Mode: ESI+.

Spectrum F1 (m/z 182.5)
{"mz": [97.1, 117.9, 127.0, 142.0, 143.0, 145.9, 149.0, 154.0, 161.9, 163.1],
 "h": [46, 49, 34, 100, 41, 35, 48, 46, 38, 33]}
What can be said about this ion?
Reads as inorganic or metal-containing ion. Confidence 0.65. It comes off at 0.8 min.

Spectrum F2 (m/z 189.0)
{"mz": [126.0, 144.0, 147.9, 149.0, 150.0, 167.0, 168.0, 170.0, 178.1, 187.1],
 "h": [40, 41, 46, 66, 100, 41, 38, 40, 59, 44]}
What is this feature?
Reads as inorganic or metal-containing ion. Confidence 0.65. It comes off at 2.8 min.

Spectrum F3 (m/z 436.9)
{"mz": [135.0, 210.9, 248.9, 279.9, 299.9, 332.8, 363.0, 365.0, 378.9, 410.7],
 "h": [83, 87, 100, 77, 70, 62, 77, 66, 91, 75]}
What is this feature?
Reads as inorganic or metal-containing ion. Confidence 0.65. It comes off at 5.4 min.

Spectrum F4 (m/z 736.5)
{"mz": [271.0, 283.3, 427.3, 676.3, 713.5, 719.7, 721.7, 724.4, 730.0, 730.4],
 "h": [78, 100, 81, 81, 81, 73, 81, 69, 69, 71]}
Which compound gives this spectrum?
A weak lead: PS 32:0, C38H74NO10P, [M+H]+. It comes off at 7.0 min.

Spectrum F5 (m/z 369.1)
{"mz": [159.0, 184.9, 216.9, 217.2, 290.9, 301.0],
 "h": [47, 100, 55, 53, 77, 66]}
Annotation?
Reads as inorganic or metal-containing ion. Confidence 0.65. It comes off at 8.4 min.

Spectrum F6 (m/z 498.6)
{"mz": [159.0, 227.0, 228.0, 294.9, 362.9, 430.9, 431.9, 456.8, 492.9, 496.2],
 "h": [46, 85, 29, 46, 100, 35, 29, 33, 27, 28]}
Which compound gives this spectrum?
Reads as inorganic or metal-containing ion. Confidence 0.65. It comes off at 9.0 min.

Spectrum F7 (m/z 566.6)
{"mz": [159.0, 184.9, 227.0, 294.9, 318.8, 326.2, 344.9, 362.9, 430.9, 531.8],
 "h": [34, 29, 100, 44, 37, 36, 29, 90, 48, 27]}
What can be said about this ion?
Reads as inorganic or metal-containing ion. Confidence 0.65. It comes off at 9.0 min.

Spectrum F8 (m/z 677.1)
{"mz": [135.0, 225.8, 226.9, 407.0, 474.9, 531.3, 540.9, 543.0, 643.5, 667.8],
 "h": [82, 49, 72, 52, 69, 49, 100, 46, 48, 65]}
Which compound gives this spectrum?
Reads as inorganic or metal-containing ion. Confidence 0.65. It comes off at 9.1 min.

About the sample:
Species: Homo sapiens
Instrument: maXis
Method: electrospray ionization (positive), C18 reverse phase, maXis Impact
Material: skin swab
Clinical group: healthy
Extract: ethanol-water (1:1)
Dataset: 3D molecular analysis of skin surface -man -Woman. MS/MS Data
